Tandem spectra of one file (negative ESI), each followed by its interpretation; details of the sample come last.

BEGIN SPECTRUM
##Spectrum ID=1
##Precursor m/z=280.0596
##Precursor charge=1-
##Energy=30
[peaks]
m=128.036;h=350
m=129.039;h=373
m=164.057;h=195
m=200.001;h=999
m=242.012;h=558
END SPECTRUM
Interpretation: No formula scored well. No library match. Retention 102 s.

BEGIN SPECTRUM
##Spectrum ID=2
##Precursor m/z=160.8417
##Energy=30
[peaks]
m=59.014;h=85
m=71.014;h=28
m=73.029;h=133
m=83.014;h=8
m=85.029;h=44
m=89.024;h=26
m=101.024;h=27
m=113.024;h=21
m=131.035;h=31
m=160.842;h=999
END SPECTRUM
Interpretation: No formula scored well. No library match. Retention 103 s.

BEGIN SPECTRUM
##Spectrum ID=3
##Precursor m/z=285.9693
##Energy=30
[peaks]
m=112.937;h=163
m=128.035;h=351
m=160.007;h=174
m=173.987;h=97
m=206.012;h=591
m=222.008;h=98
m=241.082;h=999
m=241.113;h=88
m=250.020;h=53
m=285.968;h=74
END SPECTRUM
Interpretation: Precursor loses SO3 to 206.012. No formula scored well. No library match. Retention 103 s.

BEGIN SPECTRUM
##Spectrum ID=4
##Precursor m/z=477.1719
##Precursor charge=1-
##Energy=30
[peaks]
m=75.009;h=34
m=113.024;h=28
m=171.193;h=36
m=204.937;h=30
m=235.082;h=999 "C9H15O7-"
m=242.015;h=50 "C5H8NO10-"
m=299.795;h=29
m=329.979;h=28
m=330.974;h=71
END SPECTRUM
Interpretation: Tentatively (NAG)(anNAM)-None, CC(=O)NC1C(OC2C3COC(O3)C(NC(C)=O)C2OC(C)C(=O)O)OC(CO)C(O)C1O (C19H30N2O12, [M-H]-). This scan alone may not settle the call. Retention 101 s.
Candidates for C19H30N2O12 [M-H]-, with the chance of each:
- (NAG)(anNAM)-None, CC(=O)NC1C(OC2C3COC(O3)C(NC(C)=O)C2OC(C)C(=O)O)OC(CO)C(O)C1O: 0.61
- none of these: 0.39

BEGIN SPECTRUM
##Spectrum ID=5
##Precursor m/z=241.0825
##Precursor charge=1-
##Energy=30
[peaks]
m=89.941;h=40
m=125.025;h=29 "C6H5O3- (C4H8N2O2 lost)"
m=125.035;h=121 "C5H5N2O2- (C5H8O3 lost)"
m=149.913;h=30
m=150.056;h=18 "C8H8NO2- (C2H5NO3 lost)"
m=151.051;h=336 "C7H7N2O2- (C3H6O3 lost)"
m=151.941;h=18
m=195.906;h=32
m=241.082;h=999 "C10H13N2O5- (precursor)"
END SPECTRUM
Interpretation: Tentatively Thymidine, Cc1cn(C2CC(O)C(CO)O2)c(=O)[nH]c1=O (C10H14N2O5, [M-H]-). Retention 103 s.
Candidates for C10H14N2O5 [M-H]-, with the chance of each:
- Thymidine, Cc1cn(C2CC(O)C(CO)O2)c(=O)[nH]c1=O: 0.52
- CC=C1C(=O)NC(=O)N1C1CC(O)C(CO)O1: 0.19
- Cc1cn(C2CC(O)(CO)CO2)c(=O)[nH]c1=O: 0.05
- Cc1cn(C2OCC(O)C2CO)c(=O)nc1O: 0.03
- none of these: 0.21

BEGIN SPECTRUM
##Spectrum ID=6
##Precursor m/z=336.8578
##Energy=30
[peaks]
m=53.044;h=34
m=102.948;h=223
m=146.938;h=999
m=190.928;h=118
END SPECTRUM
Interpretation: Likely inorganic or metal-containing ion. Retention 102 s.

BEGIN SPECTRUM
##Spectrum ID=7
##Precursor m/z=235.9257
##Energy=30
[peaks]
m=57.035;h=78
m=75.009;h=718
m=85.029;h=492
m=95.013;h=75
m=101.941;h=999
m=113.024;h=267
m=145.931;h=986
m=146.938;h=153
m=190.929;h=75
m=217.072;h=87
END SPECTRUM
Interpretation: Likely inorganic or metal-containing ion. This scan alone may not settle the call. Retention 102 s.

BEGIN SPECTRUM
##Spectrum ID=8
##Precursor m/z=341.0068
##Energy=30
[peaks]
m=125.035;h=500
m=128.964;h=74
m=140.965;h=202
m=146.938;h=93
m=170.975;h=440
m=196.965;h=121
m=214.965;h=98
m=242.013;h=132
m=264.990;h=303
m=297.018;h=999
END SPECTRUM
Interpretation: Likely metal adduct ion. Retention 102 s.

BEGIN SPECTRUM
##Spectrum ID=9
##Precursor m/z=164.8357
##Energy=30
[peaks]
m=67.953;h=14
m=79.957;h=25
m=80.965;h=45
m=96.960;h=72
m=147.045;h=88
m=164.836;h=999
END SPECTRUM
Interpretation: Likely inorganic or metal-containing ion. Retention 102 s.

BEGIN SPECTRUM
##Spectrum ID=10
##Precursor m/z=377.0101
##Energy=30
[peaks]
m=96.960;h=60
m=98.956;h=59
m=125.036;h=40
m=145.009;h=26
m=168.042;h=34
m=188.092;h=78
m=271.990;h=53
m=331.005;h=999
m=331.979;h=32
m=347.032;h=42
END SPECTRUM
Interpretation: Precursor loses CH2O2 to 331.005. Ranked ion formulas (unconfirmed): C12H13N2O8S2- (score 0.21, explains 63%). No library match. Retention 102 s.

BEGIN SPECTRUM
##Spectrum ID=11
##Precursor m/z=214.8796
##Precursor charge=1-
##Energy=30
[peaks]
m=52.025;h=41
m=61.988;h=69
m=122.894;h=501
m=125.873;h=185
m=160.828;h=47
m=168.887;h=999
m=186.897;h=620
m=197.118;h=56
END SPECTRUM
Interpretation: Likely inorganic or metal-containing ion. Retention 102 s.

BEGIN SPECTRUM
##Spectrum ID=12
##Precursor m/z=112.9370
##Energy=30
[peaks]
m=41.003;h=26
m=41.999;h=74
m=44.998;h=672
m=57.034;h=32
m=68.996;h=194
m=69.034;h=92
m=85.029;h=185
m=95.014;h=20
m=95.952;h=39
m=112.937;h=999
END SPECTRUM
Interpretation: No formula scored well. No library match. The spectrum may be mixed. Retention 102 s.

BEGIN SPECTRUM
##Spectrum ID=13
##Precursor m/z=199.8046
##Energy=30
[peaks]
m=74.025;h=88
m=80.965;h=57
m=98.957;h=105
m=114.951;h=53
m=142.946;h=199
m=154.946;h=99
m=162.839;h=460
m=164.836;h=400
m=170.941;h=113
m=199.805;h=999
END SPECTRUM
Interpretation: Likely inorganic or metal-containing ion. Retention 103 s.

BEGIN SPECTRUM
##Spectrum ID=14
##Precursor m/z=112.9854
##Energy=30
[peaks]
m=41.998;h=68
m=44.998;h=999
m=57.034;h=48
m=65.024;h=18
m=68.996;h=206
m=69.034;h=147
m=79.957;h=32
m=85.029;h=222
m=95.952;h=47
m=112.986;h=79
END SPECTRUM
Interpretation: C2F3O2-; most likely C2HF3O2 as [M-H]-. No structure assigned. The spectrum may be mixed. Retention 102 s.

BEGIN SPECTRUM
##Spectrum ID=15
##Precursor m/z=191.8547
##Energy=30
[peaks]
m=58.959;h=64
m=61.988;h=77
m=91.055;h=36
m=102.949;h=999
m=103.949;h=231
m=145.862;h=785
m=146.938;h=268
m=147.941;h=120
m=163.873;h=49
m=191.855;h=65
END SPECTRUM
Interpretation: Likely inorganic or metal-containing ion. Retention 103 s.

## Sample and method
Sample origin: Mus musculus
Acquired on: Thermo Orbitrap Exploris 120
Study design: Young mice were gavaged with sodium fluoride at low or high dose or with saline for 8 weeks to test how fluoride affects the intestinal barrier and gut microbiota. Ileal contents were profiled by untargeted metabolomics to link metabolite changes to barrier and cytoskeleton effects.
Treatment: saline control (gavage)
Dose: 0 mg/kg
Strain: C57BL/6J
Material: ileal contents
Time: 8 weeks
Extract: 80% methanol-water
Study: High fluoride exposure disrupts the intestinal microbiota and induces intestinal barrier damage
